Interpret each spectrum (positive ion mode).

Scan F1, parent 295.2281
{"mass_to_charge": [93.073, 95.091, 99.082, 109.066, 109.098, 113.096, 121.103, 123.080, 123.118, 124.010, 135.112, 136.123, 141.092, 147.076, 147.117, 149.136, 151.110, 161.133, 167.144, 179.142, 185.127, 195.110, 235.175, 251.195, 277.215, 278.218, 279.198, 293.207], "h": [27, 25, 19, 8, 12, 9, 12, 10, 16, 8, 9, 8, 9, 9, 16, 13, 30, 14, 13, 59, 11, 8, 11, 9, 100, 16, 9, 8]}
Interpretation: Ion formula probably C18H31O3+. This scan alone may not settle the call. Elutes at 5.9 min.

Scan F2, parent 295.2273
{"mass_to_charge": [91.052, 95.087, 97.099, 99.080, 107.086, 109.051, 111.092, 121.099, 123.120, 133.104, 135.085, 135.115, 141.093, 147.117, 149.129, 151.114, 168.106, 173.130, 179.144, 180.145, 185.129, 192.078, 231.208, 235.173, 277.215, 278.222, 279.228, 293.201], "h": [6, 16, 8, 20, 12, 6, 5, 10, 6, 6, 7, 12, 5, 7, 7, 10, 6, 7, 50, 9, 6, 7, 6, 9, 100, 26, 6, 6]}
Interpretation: Ion formula C18H31O3+; adduct and structure open. This scan alone may not settle the call. Elutes at 5.9 min.

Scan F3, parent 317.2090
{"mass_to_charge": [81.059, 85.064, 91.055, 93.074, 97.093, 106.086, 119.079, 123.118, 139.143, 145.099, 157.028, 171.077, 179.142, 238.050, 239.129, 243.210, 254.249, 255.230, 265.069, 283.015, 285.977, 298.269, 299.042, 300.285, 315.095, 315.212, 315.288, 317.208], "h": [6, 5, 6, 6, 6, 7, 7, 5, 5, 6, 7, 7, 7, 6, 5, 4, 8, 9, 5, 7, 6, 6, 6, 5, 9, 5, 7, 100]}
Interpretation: Ion formula probably C18H30NaO3+. This scan alone may not settle the call. Elutes at 5.9 min.

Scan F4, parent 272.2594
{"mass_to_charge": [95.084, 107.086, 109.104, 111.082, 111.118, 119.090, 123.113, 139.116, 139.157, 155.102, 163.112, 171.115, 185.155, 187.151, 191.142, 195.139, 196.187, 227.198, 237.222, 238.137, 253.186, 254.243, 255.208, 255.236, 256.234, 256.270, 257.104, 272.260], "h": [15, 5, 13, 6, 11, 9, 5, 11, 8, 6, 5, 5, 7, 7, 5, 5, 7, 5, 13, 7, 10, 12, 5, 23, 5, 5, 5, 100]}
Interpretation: Ion formula probably C16H34NO2+. This scan alone may not settle the call. Elutes at 5.9 min.

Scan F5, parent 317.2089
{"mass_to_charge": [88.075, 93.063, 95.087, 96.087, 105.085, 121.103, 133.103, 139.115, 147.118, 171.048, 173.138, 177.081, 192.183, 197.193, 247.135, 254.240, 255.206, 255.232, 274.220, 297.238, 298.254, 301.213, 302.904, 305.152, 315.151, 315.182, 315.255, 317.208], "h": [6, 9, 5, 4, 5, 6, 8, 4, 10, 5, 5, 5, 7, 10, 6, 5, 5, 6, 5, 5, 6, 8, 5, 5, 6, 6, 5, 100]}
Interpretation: Ion formula probably C18H30NaO3+. This scan alone may not settle the call. Elutes at 5.9 min.

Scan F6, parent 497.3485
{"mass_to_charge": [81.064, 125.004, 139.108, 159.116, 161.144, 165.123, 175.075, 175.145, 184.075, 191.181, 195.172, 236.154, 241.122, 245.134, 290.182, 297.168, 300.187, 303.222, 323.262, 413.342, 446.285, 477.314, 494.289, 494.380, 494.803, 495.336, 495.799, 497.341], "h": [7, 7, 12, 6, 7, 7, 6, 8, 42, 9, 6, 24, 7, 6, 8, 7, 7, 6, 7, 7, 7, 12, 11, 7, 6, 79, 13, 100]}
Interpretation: Fragments with one fitting formula: 165.123 C6H17N2O3+. No formula scored well. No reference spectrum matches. Elutes at 5.9 min.

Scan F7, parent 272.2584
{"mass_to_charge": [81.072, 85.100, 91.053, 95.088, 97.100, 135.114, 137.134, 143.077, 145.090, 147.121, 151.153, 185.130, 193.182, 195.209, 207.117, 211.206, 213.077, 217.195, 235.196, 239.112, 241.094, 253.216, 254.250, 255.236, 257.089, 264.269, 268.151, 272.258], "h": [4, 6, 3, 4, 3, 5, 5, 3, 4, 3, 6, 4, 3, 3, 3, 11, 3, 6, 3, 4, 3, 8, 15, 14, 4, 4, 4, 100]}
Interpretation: Ion formula C16H34NO2+; adduct and structure open. Elutes at 5.9 min.

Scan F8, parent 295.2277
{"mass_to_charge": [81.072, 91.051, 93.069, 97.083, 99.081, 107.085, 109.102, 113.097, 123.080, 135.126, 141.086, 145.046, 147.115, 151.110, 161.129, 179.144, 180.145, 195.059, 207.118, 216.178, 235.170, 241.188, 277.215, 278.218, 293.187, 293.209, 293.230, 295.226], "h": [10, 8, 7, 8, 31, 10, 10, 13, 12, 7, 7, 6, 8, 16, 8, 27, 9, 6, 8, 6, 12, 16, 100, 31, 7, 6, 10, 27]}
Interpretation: Ion formula C18H31O3+; adduct and structure open. This scan alone may not settle the call. Elutes at 5.9 min.

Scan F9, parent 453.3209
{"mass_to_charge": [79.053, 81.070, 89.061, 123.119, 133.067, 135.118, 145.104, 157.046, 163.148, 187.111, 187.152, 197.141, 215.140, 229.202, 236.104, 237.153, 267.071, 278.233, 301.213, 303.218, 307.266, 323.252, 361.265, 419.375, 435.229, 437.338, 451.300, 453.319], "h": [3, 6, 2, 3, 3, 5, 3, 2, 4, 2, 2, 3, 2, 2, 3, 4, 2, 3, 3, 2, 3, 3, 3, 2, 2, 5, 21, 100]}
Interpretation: Fragments with one fitting formula: 163.148 C12H19+, 81.070 C6H9+. No formula scored well. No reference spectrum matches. Elutes at 5.9 min.

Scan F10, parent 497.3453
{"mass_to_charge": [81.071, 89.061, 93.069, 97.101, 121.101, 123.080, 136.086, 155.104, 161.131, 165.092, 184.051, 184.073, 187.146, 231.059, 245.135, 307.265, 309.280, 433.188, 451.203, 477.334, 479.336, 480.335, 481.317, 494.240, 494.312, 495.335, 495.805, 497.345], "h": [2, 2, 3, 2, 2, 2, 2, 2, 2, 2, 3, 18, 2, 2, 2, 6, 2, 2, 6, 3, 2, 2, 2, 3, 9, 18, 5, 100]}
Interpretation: Precursor loses H2O to 479.336. Fragments with one fitting formula: 123.080 C8H11O+, 121.101 C9H13+, 97.101 C7H13+. No formula scored well. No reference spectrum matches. Elutes at 5.9 min.

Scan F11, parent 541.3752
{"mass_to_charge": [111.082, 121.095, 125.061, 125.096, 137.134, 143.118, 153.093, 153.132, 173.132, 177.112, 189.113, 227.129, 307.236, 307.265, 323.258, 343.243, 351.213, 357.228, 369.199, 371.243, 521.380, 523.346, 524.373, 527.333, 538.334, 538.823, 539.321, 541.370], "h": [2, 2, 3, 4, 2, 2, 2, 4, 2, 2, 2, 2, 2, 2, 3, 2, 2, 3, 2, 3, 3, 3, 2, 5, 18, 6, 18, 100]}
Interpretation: Fragments with one fitting formula: 173.132 C13H17+, 143.118 C7H15N2O+. No formula scored well. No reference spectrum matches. Elutes at 5.9 min.

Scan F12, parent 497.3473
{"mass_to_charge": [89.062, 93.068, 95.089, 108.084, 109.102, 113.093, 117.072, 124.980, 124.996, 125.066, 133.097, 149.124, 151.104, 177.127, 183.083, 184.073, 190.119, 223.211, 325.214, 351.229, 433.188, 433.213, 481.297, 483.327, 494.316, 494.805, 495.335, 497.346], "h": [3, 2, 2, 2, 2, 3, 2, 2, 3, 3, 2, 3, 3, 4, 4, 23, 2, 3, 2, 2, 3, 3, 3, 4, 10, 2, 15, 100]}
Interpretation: Fragments with one fitting formula: 133.097 C5H13N2O2+, 109.102 C8H13+. No formula scored well. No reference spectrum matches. Elutes at 6.0 min.

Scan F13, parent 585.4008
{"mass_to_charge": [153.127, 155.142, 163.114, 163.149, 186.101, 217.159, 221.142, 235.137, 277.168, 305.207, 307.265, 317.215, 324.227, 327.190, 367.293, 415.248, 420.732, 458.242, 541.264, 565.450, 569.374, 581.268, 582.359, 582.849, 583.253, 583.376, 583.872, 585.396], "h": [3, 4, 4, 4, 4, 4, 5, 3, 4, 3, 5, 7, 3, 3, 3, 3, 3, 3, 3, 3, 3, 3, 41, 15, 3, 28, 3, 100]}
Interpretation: Fragments with one fitting formula: 163.149 C12H19+. No formula scored well. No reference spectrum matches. Elutes at 6.0 min.

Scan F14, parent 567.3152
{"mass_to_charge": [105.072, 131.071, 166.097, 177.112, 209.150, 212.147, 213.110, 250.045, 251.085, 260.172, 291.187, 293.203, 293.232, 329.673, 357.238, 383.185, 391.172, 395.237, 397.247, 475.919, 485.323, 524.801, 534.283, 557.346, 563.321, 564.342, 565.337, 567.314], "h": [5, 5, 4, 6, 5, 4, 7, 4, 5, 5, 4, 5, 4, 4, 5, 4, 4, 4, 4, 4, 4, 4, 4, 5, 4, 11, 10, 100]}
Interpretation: Ion formula probably C28H48NaO10+. Another ion of the same compound would help confirm this. Elutes at 6.0 min.

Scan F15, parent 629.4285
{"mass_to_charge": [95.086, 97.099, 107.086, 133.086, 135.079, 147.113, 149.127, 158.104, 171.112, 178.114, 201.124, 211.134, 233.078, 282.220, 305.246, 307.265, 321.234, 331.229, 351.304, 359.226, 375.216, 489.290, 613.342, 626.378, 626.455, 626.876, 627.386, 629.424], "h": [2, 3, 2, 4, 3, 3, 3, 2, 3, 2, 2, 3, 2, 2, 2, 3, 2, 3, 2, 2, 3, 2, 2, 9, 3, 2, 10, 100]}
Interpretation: Fragments with one fitting formula: 147.113 C6H15N2O2+, 133.086 C6H13O3+, 107.086 C8H11+, 95.086 C7H11+. Often a marker: 133.086 (polyethylene glycol unit); isomers are possible. No formula scored well. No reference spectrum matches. Elutes at 6.0 min.

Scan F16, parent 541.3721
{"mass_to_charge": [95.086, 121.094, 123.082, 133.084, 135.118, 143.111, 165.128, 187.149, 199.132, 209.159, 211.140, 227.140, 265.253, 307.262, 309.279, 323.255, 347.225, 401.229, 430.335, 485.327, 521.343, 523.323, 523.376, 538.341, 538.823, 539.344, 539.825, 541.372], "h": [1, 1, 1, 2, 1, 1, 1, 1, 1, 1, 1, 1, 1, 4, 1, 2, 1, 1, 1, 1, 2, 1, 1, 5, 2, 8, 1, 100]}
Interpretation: Fragments with one fitting formula: 165.128 C11H17O+, 95.086 C7H11+. No formula scored well. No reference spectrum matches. Elutes at 6.0 min.

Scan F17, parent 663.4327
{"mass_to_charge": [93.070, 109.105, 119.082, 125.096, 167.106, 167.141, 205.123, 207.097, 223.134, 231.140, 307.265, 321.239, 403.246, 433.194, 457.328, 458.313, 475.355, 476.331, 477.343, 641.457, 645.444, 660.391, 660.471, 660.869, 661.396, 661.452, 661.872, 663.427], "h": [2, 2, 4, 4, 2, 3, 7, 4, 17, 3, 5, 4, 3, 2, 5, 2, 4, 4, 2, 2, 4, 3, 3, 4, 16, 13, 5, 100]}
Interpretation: Fragments with one fitting formula: 93.070 C7H9+. No formula scored well. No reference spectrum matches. Elutes at 6.1 min.

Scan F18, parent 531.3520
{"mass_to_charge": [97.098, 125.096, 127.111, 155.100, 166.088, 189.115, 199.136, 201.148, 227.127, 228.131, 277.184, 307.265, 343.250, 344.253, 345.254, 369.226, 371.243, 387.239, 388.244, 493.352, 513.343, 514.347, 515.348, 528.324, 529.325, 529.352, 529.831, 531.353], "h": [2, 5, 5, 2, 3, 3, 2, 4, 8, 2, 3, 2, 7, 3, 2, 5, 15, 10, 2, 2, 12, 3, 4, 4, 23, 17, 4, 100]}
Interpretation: Precursor loses H2O to 513.343. Fragments with one fitting formula: 125.096 C8H13O+. No formula scored well. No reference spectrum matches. Elutes at 6.1 min.

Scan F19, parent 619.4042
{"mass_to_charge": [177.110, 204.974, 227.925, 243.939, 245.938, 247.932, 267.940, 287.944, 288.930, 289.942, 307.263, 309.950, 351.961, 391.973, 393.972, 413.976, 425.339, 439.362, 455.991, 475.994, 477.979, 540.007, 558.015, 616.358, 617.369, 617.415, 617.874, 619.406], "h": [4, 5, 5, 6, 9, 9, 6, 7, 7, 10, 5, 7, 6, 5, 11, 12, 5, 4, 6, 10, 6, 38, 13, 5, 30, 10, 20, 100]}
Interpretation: Ion formula probably C30H60NaO11+. This scan alone may not settle the call. Much of the strong signal is not assigned to this ion. Elutes at 6.1 min.
